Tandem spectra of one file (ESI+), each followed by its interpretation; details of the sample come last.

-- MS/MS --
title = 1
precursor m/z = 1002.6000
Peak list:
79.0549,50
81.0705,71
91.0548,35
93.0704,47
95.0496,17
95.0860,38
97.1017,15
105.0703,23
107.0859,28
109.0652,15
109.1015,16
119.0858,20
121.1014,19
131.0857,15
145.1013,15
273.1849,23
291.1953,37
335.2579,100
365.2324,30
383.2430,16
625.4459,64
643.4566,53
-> Ion C51H88NO18+, likely [M+NH4]+ of C51H84O18; structure open. CE 27.5.
Annotated peaks: 643.4566: C39H63O7+; 625.4459: C39H61O6+; 383.2430: C21H35O6+; 365.2324: C21H33O5+; 335.2579: C21H35O3+; 291.1953: C18H27O3+; 273.1849: C18H25O2+; 145.1013: C11H13+; 131.0857: C10H11+; 121.1014: C9H13+; 119.0858: C9H11+; 109.1015: C8H13+; 109.0652: C7H9O+; 107.0859: C8H11+; 105.0703: C8H9+; 97.1017: C7H13+; 95.0860: C7H11+; 95.0496: C6H7O+; 93.0704: C7H9+; 91.0548: C7H7+; 81.0705: C6H9+; 79.0549: C6H7+

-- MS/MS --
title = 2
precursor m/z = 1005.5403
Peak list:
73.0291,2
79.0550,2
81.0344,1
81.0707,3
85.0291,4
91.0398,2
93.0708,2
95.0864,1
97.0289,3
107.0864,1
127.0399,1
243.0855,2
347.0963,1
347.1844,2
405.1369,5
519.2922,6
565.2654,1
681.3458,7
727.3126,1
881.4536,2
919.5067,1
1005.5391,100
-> Small ions: 97.0289 C5H5O2+. Formula: undetermined. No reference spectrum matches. CE 27.5.

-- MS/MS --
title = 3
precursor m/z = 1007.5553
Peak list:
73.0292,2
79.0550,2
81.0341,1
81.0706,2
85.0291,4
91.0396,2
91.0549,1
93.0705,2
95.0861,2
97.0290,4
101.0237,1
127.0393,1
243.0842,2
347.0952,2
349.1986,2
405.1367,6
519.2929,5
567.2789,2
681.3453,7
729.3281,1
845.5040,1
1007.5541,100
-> Tentative composition C51H84NaO18+. CE 27.5.
Annotated peaks: 1007.5541: C51H84NaO18+ (precursor); 845.5040: C45H74NaO13+; 681.3453: C33H54NaO13+; 567.2789: C27H44NaO11+; 519.2929: C27H44NaO8+; 405.1367: C15H26NaO11+; 349.1986: C18H30NaO5+; 347.0952: C12H20NaO10+; 243.0842: C9H16NaO6+; 127.0393: C6H7O3+; 101.0237: C4H5O3+; 97.0290: C5H5O2+; 95.0861: C7H11+; 93.0705: C7H9+; 91.0549: C7H7+; 91.0396: C3H7O3+; 85.0291: C4H5O2+; 81.0706: C6H9+; 81.0341: C5H5O+; 79.0550: C6H7+; 73.0292: C3H5O2+

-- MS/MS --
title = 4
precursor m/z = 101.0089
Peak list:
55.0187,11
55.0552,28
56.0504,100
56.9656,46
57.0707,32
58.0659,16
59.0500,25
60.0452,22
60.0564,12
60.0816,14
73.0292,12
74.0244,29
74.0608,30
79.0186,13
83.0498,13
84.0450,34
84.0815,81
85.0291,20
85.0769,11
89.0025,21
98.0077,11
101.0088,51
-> Formula: undetermined. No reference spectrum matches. CE 27.5.

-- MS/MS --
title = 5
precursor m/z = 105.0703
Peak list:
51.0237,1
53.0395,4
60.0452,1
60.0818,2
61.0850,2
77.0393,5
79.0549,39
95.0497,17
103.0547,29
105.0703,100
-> Composition C8H9+; not identified further. CE 27.5.

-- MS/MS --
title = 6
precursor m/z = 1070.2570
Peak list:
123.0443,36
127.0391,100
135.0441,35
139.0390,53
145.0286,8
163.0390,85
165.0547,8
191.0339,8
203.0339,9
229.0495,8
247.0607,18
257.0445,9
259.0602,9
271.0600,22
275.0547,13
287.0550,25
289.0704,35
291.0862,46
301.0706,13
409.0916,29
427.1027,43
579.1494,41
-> Tentative composition C52H48NO24+. CE 27.5.
Annotated peaks: 427.1027: C22H19O9+; 409.0916: C22H17O8+; 301.0706: C16H13O6+; 291.0862: C15H15O6+; 289.0704: C15H13O6+; 287.0550: C15H11O6+; 275.0547: C14H11O6+; 271.0600: C15H11O5+; 259.0602: C14H11O5+; 257.0445: C14H9O5+; 247.0607: C13H11O5+; 229.0495: C13H9O4+; 203.0339: C11H7O4+; 191.0339: C10H7O4+; 165.0547: C9H9O3+; 163.0390: C9H7O3+; 145.0286: C9H5O2+; 139.0390: C7H7O3+; 135.0441: C8H7O2+; 127.0391: C6H7O3+; 123.0443: C7H7O2+

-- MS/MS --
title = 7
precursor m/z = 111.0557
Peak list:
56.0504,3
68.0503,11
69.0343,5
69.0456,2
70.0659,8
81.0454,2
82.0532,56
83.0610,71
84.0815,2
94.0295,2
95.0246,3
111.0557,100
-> Likely Imidazole-4-acetaldehyde, O=CCc1c[nH]cn1 (C5H6N2O, [M+H]+). Likely class: Azoles. CE 27.5.
Chance of each structure for C5H6N2O [M+H]+: Imidazole-4-acetaldehyde, O=CCc1c[nH]cn1, p=72%; other, p=28%
Annotated peaks: 111.0557: C5H7N2O+ (precursor); 95.0246: C4H3N2O+ (CH4 lost); 83.0610: C4H7N2+ (CO lost); 69.0343: C4H5O+ (CH2N2 lost); 68.0503: C4H6N+ (HNCO lost)

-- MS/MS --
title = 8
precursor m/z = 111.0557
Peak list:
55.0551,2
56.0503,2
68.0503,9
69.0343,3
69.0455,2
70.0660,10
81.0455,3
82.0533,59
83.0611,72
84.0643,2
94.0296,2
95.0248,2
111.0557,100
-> Likely Imidazole-4-acetaldehyde, O=CCc1c[nH]cn1 (C5H6N2O, [M+H]+). Likely class: Azoles. CE 27.5.
Chance of each structure for C5H6N2O [M+H]+: Imidazole-4-acetaldehyde, O=CCc1c[nH]cn1, p=72%; other, p=28%
Annotated peaks: 111.0557: C5H7N2O+ (precursor); 83.0611: C4H7N2+ (CO lost); 68.0503: C4H6N+ (HNCO lost)

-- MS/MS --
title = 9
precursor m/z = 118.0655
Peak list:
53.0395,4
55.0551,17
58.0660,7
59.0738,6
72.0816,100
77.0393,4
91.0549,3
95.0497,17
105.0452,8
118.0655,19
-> Composition C8H8N+; not identified further. Some main peaks are unassigned, so the spectrum may be mixed. CE 27.5.

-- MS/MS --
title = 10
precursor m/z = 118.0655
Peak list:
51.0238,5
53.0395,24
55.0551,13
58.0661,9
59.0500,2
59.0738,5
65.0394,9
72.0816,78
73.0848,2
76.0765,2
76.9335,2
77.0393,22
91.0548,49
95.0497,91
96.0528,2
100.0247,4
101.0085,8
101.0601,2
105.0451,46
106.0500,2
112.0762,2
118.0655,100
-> Composition C8H8N+; not identified further. CE 27.5.

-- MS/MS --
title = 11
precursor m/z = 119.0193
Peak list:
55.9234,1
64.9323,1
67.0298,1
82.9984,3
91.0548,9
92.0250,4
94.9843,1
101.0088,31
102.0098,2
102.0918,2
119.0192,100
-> Neutral losses: H2O to 101.0088, 2 H2O to 82.9984. Formula: undetermined. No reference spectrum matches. CE 27.5.

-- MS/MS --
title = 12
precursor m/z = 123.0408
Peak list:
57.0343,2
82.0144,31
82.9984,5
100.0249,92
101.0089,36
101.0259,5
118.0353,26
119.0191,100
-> Probably not a sample metabolite as such: magnesium adduct ion, MgC4H7N2O+. CE 27.5.

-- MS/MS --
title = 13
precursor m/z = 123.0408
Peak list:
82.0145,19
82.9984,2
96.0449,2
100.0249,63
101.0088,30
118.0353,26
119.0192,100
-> Probably not a sample metabolite as such: magnesium adduct ion, MgC4H7N2O+. CE 27.5.

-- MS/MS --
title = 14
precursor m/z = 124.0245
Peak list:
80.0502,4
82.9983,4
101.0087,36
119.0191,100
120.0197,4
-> Probably not a sample metabolite as such: magnesium adduct ion, MgC4H6NO2+. CE 27.5.

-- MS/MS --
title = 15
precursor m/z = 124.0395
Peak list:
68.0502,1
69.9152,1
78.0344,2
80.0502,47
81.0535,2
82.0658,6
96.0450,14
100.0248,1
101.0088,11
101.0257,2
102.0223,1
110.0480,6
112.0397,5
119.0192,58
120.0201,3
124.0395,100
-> Likely nicotinic acid, O=C(O)c1cccnc1 (C6H5NO2, [M+H]+). CE 27.5.

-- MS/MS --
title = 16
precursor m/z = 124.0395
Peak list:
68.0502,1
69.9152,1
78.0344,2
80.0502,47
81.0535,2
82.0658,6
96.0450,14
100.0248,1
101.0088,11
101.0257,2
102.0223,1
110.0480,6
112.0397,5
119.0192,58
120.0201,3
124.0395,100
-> Likely nicotinic acid, O=C(O)c1cccnc1 (C6H5NO2, [M+H]+). CE 27.5.

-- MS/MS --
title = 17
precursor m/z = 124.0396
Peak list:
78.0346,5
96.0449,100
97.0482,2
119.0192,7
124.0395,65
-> Ion C6H6NO2+, likely [M+H]+ of C6H5NO2; structure open. CE 27.5.
Chance of each structure for C6H5NO2 [M+H]+: 5-iminocyclohex-3-ene-1,2-dione, N=C1C=CC(=O)C(=O)C1, p=6%; 6-iminocyclohex-3-ene-1,2-dione, N=C1CC=CC(=O)C1=O, p=6%; other, p=88%
Annotated peaks: 124.0395: C6H6NO2+ (precursor); 96.0449: C5H6NO+ (CO lost); 78.0346: C5H4N+ (CH2O2 lost)

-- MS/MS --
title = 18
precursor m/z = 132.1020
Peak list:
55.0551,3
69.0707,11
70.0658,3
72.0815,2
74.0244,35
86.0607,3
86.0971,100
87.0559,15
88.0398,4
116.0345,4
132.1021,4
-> [M+H]+ of C6H13NO2; a weak lead is Leucine, CC(C)CC(N)C(=O)O or something close to it. Likely class: Carboxylic acids and derivatives. CE 27.5.
Chance of each structure for C6H13NO2 [M+H]+: Leucine, CC(C)CC(N)C(=O)O, p=55%; Isoleucine, CCC(C)C(N)C(=O)O, p=6%; other, p=39%
Annotated peaks: 132.1021: C6H14NO2+ (precursor); 86.0971: C5H12N+ (CH2O2 lost); 74.0244: C2H4NO2+ (C4H10 lost); 69.0707: C5H9+ (CH5NO2 lost)

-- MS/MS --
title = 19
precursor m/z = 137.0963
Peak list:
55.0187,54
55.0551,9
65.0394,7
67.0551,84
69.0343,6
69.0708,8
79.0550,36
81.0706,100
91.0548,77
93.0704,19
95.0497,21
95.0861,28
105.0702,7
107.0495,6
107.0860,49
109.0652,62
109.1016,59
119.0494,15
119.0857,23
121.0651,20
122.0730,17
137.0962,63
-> Ion C9H13O+, likely [M+H]+ of C9H12O; structure open. CE 27.5.
Chance of each structure for C9H12O [M+H]+: Mesitol, Cc1cc(C)c(O)c(C)c1, p=40%; 2,4,4-trimethylcyclohexa-2,5-dien-1-one, CC1=CC(C)(C)C=CC1=O, p=20%; 2,3,6-Trimethylphenol, Cc1ccc(C)c(O)c1C, p=6%; 3,4,5-trimethylphenol, Cc1cc(O)cc(C)c1C, p=5%; 2,3,5-trimethylphenol, Cc1cc(C)c(C)c(O)c1, p=4%; other, p=25%
Annotated peaks: 137.0962: C9H13O+ (precursor); 122.0730: C8H10O+•; 121.0651: C8H9O+ (CH4 lost); 119.0857: C9H11+ (H2O lost); 109.1016: C8H13+ (CO lost); 109.0652: C7H9O+ (C2H4 lost); 107.0860: C8H11+ (CH2O lost); 107.0495: C7H7O+ (C2H6 lost); 105.0702: C8H9+ (CH4O lost); 95.0861: C7H11+ (C2H2O lost); 95.0497: C6H7O+ (C3H6 lost); 93.0704: C7H9+ (C2H4O lost); 91.0548: C7H7+ (C2H6O lost); 81.0706: C6H9+ (C3H4O lost); 79.0550: C6H7+ (C3H6O lost); 69.0708: C5H9+ (C4H4O lost); 69.0343: C4H5O+ (C5H8 lost); 67.0551: C5H7+ (C4H6O lost); 65.0394: C5H5+ (C4H8O lost); 55.0551: C4H7+ (C5H6O lost); 55.0187: C3H3O+ (C6H10 lost)

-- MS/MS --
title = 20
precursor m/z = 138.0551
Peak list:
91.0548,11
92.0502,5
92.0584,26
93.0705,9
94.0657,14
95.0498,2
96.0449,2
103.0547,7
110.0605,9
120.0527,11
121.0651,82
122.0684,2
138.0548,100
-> Composition C7H8NO2+; not identified further. CE 27.5.

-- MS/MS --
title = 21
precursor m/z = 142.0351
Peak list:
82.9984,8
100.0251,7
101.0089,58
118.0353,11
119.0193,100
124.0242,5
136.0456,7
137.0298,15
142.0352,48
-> Probably not a sample metabolite as such: magnesium adduct ion, MgC4H8NO3+. CE 27.5.

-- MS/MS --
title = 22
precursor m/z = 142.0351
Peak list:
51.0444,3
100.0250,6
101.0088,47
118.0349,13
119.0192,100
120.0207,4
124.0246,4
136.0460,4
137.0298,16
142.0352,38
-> Probably not a sample metabolite as such: magnesium adduct ion, MgC4H8NO3+. CE 27.5.

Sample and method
Organism listed for the study: Sagittaria trifolia
Mass spectrometer: Q Exactive
Title: Reference metabolome of Sagittaria trifolia, several tissues, redundant spectra removed
